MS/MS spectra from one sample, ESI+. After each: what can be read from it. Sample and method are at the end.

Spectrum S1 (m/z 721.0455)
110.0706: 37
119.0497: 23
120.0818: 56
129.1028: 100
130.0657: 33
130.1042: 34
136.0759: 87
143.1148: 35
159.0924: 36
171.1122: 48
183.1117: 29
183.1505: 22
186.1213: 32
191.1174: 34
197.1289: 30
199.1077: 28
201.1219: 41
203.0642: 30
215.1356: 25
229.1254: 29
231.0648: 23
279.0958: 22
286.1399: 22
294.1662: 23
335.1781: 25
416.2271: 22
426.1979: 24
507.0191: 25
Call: Small ions: 130.0657 C9H8N+. Formula: undetermined. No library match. tR 5.6 min.

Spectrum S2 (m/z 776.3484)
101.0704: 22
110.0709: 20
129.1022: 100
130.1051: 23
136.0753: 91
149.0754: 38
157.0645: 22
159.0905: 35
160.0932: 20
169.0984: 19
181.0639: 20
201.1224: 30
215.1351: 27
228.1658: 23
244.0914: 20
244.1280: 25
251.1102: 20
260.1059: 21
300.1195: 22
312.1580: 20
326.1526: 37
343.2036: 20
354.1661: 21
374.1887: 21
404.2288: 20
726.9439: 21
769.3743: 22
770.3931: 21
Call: Small ions: 101.0704 C4H9N2O+. Formula: undetermined. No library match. tR 5.7 min.

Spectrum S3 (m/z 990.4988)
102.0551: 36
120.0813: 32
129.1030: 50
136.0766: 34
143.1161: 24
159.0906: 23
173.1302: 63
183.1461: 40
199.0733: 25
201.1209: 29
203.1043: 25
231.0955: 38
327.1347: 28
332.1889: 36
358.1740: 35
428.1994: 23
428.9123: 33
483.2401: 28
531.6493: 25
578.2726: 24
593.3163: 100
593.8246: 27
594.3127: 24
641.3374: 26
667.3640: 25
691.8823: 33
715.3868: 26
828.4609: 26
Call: Small ions: 136.0766 C8H10NO+, 120.0813 C8H10N+, 102.0551 C4H8NO2+. Formula: undetermined. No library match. tR 5.8 min.

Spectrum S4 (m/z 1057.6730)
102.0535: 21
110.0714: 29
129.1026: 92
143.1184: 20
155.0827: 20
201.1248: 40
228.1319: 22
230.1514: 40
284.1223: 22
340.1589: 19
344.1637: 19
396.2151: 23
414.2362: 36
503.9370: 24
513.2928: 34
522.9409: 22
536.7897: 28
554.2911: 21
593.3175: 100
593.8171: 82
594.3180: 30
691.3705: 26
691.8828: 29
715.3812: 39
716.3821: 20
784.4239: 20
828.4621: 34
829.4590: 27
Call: Small ions: 143.1184 C7H15N2O+, 102.0535 C4H8NO2+. Formula: undetermined. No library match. tR 5.6 min.

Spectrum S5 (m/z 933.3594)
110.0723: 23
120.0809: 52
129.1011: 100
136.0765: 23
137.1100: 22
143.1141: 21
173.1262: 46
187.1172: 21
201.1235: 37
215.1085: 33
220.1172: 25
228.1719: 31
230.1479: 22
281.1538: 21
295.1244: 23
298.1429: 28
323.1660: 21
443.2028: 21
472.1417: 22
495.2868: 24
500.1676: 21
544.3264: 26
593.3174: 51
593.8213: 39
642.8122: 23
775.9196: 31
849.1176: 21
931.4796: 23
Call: Small ions: 136.0765 C8H10NO+, 120.0809 C8H10N+. Formula: undetermined. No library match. tR 5.7 min.

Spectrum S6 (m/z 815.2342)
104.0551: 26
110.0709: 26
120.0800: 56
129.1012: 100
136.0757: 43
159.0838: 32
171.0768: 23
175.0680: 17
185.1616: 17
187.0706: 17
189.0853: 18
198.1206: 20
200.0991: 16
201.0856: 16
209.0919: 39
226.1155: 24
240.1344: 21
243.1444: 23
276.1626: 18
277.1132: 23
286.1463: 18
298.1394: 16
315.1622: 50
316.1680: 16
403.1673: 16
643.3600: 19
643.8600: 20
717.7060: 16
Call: Small ions: 120.0800 C8H10N+. Formula: undetermined. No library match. tR 6.0 min.

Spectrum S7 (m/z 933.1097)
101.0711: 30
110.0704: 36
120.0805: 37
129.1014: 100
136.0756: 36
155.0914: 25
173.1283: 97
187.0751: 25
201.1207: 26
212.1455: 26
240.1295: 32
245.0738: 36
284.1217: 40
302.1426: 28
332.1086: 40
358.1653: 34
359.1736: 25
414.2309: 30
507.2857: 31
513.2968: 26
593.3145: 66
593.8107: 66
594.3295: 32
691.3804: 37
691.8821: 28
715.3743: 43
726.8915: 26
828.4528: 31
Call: Small ions: 120.0805 C8H10N+, 101.0711 C4H9N2O+. Formula: undetermined. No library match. tR 5.6 min.

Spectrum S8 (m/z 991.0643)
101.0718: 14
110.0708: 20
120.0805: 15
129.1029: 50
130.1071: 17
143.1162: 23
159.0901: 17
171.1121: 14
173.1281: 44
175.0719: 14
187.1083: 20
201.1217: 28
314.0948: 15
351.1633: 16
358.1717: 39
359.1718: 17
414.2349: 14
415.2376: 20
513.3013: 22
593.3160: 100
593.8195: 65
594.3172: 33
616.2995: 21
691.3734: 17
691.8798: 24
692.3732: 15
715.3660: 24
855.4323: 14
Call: Small ions: 120.0805 C8H10N+, 101.0718 C4H9N2O+. Formula: undetermined. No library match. tR 5.6 min.

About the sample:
Sample origin: Homo sapiens
MS platform: maXis
Sample metadata: material: gastrointestinal mucosal biopsy or stool; method: aqueous extract, maXis
Study: Human dataset
